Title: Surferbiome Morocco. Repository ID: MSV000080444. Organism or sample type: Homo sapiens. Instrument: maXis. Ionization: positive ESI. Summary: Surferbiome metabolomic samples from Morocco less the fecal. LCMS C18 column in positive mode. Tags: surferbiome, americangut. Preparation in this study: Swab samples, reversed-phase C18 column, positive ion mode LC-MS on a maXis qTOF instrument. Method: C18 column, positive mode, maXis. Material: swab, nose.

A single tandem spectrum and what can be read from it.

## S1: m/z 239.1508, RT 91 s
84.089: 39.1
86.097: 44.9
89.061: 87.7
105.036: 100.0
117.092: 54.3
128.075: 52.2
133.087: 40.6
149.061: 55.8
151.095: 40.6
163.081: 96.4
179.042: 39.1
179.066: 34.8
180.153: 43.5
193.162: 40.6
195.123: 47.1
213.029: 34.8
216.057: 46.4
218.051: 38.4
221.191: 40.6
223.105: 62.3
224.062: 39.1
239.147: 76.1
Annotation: Small ions: 89.061 C4H9O2+, 86.097 C5H12N+. Formula: undetermined. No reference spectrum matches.
